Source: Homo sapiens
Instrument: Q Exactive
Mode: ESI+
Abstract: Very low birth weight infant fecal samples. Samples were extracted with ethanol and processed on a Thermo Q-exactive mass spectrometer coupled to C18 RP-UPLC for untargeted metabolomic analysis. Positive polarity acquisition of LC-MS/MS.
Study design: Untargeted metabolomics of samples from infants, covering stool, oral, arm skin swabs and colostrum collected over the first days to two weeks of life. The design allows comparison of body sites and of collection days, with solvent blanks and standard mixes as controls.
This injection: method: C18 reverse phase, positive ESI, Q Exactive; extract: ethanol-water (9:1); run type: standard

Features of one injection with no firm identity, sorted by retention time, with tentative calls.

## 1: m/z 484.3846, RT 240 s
467.358(148) = C24H51O8+ loss of NH3
341.031(43)
273.243(45)
192.998(33)
177.112(160) = C8H17O4+
141.164(38)
133.086(513) = C6H13O3+
110.974(36)
99.117(38)
92.955(38)
91.924(38)
90.976(38)
90.064(37)
89.060(999) = C4H9O2+
85.101(371) = C6H13+
83.085(54) = C6H11+
71.086(351) = C5H11+
59.050(48) = C3H7O+
57.070(243) = C4H9+
-> [M+NH4]+ of C24H50O8; a weak lead is CCCCCCCCCCOCCOCCOCCOCCOCCOCCOCCO or something close to it. Estimated probability 0.66.
Possible structures for C24H50O8 [M+NH4]+ (probability): CCCCCCCCCCOCCOCCOCCOCCOCCOCCOCCO, p=0.66; something else, p=0.34

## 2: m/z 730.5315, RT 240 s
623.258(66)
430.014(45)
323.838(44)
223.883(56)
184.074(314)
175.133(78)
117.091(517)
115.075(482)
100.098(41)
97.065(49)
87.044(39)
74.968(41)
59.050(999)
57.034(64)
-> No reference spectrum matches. No formula scored well. Low-mass fragments fit 59.050 C3H7O+, 57.034 C3H5O+.

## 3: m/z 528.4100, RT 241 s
511.391(74)
355.779(55)
241.208(63)
229.216(51) = C14H29O2+
195.211(57) = C14H27+
177.112(218) = C8H17O4+
133.086(504) = C6H13O3+
99.117(59) = C7H15+
89.060(999) = C4H9O2+
85.101(253) = C6H13+
82.976(54)
81.080(45)
76.882(57)
71.086(442) = C5H11+
57.070(327) = C4H9+
-> [M+NH4]+ of C26H54O9; a weak lead is CCCCCCCCCCOCCOCCOCCOCCOCCOCCOCCOCCO or something close to it. Estimated probability 0.70.
Possible structures for C26H54O9 [M+NH4]+ (probability): CCCCCCCCCCOCCOCCOCCOCCOCCOCCOCCOCCO, p=0.70; something else, p=0.30

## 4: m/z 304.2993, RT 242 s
304.299(999) = C21H38N+ (precursor)
213.241(33)
212.237(298) = C14H30N+ loss of C7H8
113.059(20)
92.058(30)
91.054(575) = C7H7+
90.977(63)
58.066(179) = C3H8N+
-> [M]+ of C21H38N; a weak lead is Benzododecinium, CCCCCCCCCCCC[N+](C)(C)Cc1ccccc1 or something close to it. Estimated probability 0.54.
Possible structures for C21H38N [M]+ (probability): Benzododecinium, CCCCCCCCCCCC[N+](C)(C)Cc1ccccc1, p=0.54; something else, p=0.46

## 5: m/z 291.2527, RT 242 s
284.164(52)
282.186(50)
251.126(77)
250.188(62)
249.184(202)
220.954(50)
183.221(48)
151.096(396) = C6H15O4+
138.114(49)
133.086(204)
131.930(52)
90.977(83)
89.060(999)
87.861(48)
85.101(537) = C6H13+
71.086(640) = C5H11+
57.070(449) = C4H9+
-> [M+H]+ of C16H34O4; probably 2-[2-(2-decoxyethoxy)ethoxy]ethanol, CCCCCCCCCCOCCOCCOCCO or a near isomer. Likely class: Organooxygen compounds. Estimated probability 0.71.
Possible structures for C16H34O4 [M+H]+ (probability): 2-[2-(2-decoxyethoxy)ethoxy]ethanol, CCCCCCCCCCOCCOCCOCCO, p=0.71; 2-[2-[2-(8-methylnonoxy)ethoxy]ethoxy]ethanol, CC(C)CCCCCCCOCCOCCOCCO, p=0.03; something else, p=0.26

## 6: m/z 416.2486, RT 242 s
372.231(32)
371.227(58) = C16H35O9+ loss of CH3NO
288.921(33)
220.935(53)
177.112(121) = C8H17O4+
133.086(580) = C6H13O3+
120.089(33)
119.086(172) = C9H11+
90.977(143)
90.063(42)
89.060(999) = C4H9O2+
87.044(32)
80.948(33)
73.029(431) = C3H5O2+
-> Ion C17H38NO10+, likely [M+NH4]+ of C17H34O10; structure open. Estimated probability 0.88.
Possible structures for C17H34O10 [M+NH4]+ (probability): O=COCCOCCOCCOCCOCCOCCOCCOCCO (in silico), p=0.21; something else, p=0.79

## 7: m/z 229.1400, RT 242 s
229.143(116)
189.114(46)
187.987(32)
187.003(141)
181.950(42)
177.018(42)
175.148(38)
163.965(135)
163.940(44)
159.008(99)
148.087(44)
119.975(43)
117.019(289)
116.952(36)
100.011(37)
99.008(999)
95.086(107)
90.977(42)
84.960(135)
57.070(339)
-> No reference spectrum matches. No formula scored well. Low-mass fragments fit 57.070 C4H9+.

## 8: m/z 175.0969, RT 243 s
175.098(182) = C8H15O4+ (precursor)
118.086(164)
88.047(34)
87.044(999) = C4H7O2+ loss of C4H8O2
59.050(76) = C3H7O+
-> Ion formula probably C8H15O4+. This ion alone may not settle the call. Estimated probability 0.65.

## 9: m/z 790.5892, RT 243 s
233.174(39)
175.133(132) = C9H19O3+
117.091(361) = C6H13O2+
115.075(50) = C6H11O2+
59.050(999) = C3H7O+
57.034(69) = C3H5O+
-> [M+NH4]+ of C39H80O14, probably CC(O)COC(C)COC(C)COC(C)COC(C)COC(C)COC(C)COC(C)COC(C)COC(C)COC(C)COC(C)COC(C)CO. Likely class: Organooxygen compounds. Estimated probability 0.77.
Possible structures for C39H80O14 [M+NH4]+ (probability): CC(O)COC(C)COC(C)COC(C)COC(C)COC(C)COC(C)COC(C)COC(C)COC(C)COC(C)COC(C)COC(C)CO, p=0.77; something else, p=0.23

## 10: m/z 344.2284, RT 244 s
328.205(41)
327.201(300) = C14H31O8+ loss of NH3
239.149(44) = C10H23O6+ (*OCCOCCOCCOCCOCCO)
177.112(170) = C8H17O4+ (*CCOCCOCCOCCO)
164.079(34)
163.075(398) = C10H11O2+
134.089(44)
133.086(656) = C6H13O3+ (*CCOCCOCCO)
105.034(263) = C7H5O+
90.063(42)
89.060(999) = C4H9O2+ (*CCOCCO)
87.044(41) = C4H7O2+
-> [M+NH4]+ of C14H30O8, probably heptaethylene glycol, OCCOCCOCCOCCOCCOCCOCCO. Estimated probability 0.88.
Possible structures for C14H30O8 [M+NH4]+ (probability): heptaethylene glycol, OCCOCCOCCOCCOCCOCCOCCO, p=0.88; something else, p=0.12

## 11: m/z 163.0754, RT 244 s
163.076(302) = C10H11O2+ (precursor)
118.035(35)
106.037(72)
105.034(999) = C7H5O+ loss of C3H6O
100.024(83)
-> Ion C10H11O2+, likely [M+H]+ of C10H10O2; structure open. A better scan would help confirm this. Estimated probability 0.86.
Possible structures for C10H10O2 [M+H]+ (probability): Benzoylacetone, CC(=O)CC(=O)c1ccccc1, p=0.31; Allyl benzoate, C=CCOC(=O)c1ccccc1, p=0.18; 1-(7-methoxycyclohepta-1,3,4,6-tetraen-1-yl)ethanone, COC1=CC=C=CC=C1C(C)=O, p=0.09; something else, p=0.42

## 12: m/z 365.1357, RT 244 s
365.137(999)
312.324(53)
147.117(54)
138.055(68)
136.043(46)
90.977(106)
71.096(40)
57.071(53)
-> Ion formula C20H22NaO5+; adduct and structure open. This ion alone may not settle the call.

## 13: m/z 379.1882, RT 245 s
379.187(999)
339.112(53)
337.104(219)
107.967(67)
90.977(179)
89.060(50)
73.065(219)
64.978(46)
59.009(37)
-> Ion formula probably C19H32KO5+. This ion alone may not settle the call.

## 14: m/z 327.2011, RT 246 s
327.202(71) = C14H31O8+ (precursor)
283.174(97) = C12H27O7+ loss of C2H4O
177.112(111) = C8H17O4+
134.090(35)
133.086(524) = C6H13O3+
89.060(999) = C4H9O2+
87.044(53) = C4H7O2+
73.029(115) = C3H5O2+
-> Tentatively heptaethylene glycol, OCCOCCOCCOCCOCCOCCOCCO (C14H30O8, [M+H]+). Estimated probability 0.59.
Possible structures for C14H30O8 [M+H]+ (probability): heptaethylene glycol, OCCOCCOCCOCCOCCOCCOCCO, p=0.59; something else, p=0.41

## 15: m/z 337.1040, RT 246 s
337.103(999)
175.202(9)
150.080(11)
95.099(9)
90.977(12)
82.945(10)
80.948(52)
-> Ion formula probably C18H18NaO5+. A better scan would help confirm this.

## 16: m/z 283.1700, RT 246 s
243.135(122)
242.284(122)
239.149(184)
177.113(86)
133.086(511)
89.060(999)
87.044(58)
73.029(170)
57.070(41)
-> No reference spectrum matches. No formula scored well. Low-mass fragments fit 89.060 C4H9O2+, 87.044 C4H7O2+, 73.029 C3H5O2+. Commonly read as 89.060 (polyethylene glycol unit), though other structures fit.

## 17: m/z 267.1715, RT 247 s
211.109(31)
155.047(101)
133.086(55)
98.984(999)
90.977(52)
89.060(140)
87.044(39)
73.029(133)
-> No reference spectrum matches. Formula candidates: C12H28O4P+ (score 0.49, explains 82%); C14H28KO2+ (score 0.14, explains 75%). Low-mass fragments fit 89.060 C4H9O2+, 73.029 C3H5O2+.

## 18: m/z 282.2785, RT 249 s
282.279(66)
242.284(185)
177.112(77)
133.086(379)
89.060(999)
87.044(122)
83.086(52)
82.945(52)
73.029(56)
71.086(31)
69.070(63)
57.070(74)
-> Ion formula probably C18H36NO+. A better scan would help confirm this. Much of the strong signal is not assigned to this ion.

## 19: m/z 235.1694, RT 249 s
235.169(999) = C15H23O2+ (precursor)
217.107(10)
193.107(9)
180.110(20)
179.107(221) = C11H15O2+ (*c1cc(C=O)cc(C(C)(C)C)c1O)
170.957(9)
169.090(8)
152.948(13)
123.045(11) = C7H7O2+
101.060(11) = C5H9O2+
89.059(9)
57.070(188) = C4H9+ (*C(C)(C)C)
-> [M+H]+ of C15H22O2, probably 3,5-Ditert-butyl-4-hydroxybenzaldehyde, CC(C)(C)c1cc(C=O)cc(C(C)(C)C)c1O. Estimated probability 0.87.
Possible structures for C15H22O2 [M+H]+ (probability): 3,5-Ditert-butyl-4-hydroxybenzaldehyde, CC(C)(C)c1cc(C=O)cc(C(C)(C)C)c1O, p=0.87; 3,5-Di-tert-butylsalicylaldehyde, CC(C)(C)c1cc(C=O)c(O)c(C(C)(C)C)c1, p=0.06; something else, p=0.07
